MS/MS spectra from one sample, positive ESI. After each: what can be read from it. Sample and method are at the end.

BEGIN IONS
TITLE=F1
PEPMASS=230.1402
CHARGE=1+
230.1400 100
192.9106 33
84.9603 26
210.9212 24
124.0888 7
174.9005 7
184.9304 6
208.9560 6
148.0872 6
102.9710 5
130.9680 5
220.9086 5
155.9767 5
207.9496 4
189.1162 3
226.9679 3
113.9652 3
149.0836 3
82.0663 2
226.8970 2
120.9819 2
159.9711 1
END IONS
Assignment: Best ion formula, uncertain: C12H16N5+. tR 8.0 min.

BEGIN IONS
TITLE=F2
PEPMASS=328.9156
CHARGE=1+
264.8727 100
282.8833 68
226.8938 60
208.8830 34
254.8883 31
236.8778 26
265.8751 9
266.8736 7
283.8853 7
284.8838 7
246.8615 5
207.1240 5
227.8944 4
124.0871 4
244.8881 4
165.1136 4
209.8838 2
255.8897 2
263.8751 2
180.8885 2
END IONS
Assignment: Likely inorganic or metal-containing ion. tR 7.9 min.

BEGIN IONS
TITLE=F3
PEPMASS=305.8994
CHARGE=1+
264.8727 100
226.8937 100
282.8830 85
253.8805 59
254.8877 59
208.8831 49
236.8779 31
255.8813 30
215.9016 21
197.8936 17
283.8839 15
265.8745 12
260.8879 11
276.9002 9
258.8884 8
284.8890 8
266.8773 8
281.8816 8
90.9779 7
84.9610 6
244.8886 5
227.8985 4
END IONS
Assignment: Likely inorganic or metal-containing ion. tR 7.9 min.

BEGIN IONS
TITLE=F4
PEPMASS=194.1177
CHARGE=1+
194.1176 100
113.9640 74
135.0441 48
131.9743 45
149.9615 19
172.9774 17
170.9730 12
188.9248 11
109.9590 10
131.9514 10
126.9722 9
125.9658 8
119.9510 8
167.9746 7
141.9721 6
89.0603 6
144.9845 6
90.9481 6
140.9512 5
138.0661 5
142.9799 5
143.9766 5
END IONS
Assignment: Precursor loses C3H9N to 135.0441. Best ion formula, uncertain: C11H16NO2+. Much of the strong signal is not assigned to this ion. tR 8.0 min.

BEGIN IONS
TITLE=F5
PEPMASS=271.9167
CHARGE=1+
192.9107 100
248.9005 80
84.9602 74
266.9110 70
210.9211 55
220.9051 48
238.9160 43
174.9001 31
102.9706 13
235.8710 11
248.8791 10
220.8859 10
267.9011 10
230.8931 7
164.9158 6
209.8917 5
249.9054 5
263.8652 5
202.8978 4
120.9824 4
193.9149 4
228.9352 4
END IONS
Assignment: Likely inorganic or metal-containing ion. tR 8.0 min.

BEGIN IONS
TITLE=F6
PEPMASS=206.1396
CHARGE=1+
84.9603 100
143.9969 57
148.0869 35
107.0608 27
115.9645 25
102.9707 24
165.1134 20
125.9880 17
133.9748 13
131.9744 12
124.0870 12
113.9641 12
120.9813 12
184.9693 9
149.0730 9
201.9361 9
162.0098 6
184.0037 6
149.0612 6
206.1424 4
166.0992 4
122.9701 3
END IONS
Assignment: Best ion formula, uncertain: C9H20NO4+. This spectrum alone may not be enough to confirm it. Much of the strong signal is not assigned to this ion. tR 8.0 min.

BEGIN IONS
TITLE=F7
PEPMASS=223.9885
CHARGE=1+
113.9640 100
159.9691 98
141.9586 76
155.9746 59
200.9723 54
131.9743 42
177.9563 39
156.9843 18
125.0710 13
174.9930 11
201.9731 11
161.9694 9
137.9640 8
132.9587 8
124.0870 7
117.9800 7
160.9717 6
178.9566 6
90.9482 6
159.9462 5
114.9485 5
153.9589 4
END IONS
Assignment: Likely inorganic or metal-containing ion. tR 8.0 min.

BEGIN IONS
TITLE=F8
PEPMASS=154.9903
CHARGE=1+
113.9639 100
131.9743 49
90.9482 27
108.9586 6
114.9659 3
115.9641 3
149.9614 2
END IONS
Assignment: Likely inorganic or metal-containing ion. tR 8.0 min.

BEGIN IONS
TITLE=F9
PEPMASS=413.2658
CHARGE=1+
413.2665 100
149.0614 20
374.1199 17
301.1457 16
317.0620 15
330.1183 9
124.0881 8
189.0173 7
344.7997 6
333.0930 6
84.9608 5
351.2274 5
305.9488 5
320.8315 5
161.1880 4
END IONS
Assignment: Best ion formula, uncertain: C24H38NaO4+. A better scan would help confirm this. tR 7.9 min.

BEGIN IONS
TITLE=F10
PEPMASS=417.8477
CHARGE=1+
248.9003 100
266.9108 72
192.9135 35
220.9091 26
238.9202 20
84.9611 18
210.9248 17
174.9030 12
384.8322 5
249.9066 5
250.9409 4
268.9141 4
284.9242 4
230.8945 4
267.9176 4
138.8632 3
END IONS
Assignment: Likely inorganic or metal-containing ion. tR 8.0 min.

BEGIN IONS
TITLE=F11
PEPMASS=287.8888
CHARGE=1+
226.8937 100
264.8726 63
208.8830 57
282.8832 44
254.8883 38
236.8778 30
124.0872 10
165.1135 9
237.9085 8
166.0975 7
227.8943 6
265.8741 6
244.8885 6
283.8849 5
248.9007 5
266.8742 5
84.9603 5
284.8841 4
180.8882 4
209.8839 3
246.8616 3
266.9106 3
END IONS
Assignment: Likely inorganic or metal-containing ion. tR 7.9 min.

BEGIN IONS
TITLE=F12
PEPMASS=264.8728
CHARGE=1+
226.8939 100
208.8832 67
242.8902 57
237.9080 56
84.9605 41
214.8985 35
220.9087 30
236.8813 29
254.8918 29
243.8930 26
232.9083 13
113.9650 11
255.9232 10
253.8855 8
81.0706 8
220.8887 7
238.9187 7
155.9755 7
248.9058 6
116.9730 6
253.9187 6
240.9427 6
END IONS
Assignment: Likely inorganic or metal-containing ion. tR 8.0 min.

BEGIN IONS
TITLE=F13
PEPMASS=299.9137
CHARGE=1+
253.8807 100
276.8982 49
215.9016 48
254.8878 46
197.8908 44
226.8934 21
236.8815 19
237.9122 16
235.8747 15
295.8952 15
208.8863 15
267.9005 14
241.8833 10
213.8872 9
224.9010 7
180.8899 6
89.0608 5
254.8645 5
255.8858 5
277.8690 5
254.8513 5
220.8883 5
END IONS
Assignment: Likely inorganic or metal-containing ion. tR 8.0 min.

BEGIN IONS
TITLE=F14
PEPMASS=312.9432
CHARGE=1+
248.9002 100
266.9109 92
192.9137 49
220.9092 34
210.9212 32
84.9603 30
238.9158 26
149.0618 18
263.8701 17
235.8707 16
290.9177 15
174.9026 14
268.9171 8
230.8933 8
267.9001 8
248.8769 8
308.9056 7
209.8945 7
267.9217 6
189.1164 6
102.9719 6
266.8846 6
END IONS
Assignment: Likely inorganic or metal-containing ion. tR 8.0 min.

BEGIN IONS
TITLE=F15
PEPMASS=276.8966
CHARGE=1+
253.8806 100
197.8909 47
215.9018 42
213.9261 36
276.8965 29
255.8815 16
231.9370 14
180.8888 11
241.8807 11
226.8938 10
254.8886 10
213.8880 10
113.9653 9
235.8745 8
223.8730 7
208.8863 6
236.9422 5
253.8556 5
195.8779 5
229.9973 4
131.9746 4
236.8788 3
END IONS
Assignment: Likely inorganic or metal-containing ion. tR 8.0 min.

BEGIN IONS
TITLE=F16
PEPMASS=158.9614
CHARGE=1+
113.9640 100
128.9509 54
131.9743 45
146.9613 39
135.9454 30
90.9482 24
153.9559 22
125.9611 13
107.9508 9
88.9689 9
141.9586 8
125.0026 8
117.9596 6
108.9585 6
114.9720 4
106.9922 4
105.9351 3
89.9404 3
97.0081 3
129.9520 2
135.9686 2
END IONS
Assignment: Likely inorganic or metal-containing ion. tR 8.0 min.

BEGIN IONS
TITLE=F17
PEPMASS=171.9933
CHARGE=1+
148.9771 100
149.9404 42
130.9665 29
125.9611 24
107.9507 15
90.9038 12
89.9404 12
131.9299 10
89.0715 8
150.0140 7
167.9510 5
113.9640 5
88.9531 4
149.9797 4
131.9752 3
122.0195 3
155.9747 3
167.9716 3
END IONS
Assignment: Likely inorganic or metal-containing ion. tR 8.0 min.

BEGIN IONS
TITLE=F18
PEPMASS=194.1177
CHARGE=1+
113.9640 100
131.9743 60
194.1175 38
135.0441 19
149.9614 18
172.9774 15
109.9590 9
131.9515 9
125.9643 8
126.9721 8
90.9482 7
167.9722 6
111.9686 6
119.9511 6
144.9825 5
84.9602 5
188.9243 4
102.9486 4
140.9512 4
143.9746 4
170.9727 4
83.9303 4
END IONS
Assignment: Precursor loses C3H9N to 135.0441. Best ion formula, uncertain: C11H16NO2+. Much of the strong signal is not assigned to this ion. tR 7.9 min.

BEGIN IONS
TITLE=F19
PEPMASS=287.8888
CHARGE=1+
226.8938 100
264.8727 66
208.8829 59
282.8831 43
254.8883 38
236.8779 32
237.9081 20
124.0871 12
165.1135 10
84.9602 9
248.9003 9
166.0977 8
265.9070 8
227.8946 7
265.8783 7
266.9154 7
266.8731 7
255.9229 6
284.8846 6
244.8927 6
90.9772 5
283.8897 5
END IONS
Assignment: Likely inorganic or metal-containing ion. tR 8.0 min.

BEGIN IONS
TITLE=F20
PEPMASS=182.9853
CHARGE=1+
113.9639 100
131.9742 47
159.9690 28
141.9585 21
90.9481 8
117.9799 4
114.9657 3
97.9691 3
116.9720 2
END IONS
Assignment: Likely inorganic or metal-containing ion. tR 8.0 min.

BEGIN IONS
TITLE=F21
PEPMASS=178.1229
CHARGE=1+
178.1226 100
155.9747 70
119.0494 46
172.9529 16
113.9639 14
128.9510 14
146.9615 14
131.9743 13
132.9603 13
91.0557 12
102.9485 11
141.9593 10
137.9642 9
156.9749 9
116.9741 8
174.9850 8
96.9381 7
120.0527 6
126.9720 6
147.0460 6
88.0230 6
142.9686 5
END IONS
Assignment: Precursor loses C3H9N to 119.0494. Best ion formula, uncertain: C11H16NO+. Much of the strong signal is not assigned to this ion. tR 8.0 min.

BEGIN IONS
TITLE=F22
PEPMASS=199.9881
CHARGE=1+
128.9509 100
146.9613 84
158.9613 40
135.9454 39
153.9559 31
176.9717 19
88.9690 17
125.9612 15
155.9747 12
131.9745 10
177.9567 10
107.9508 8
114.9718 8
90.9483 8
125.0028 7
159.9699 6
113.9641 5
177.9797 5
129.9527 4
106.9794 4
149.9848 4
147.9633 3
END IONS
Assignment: Likely inorganic or metal-containing ion. tR 8.0 min.

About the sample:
Organism or sample type: Homo sapiens
MS platform: Q Exactive
Preparation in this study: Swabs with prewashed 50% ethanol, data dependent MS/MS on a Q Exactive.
Extract: 50% ethanol swab
Material: skin or object surface swab
Project: MS Group 4 Person 4.1 through 4.4
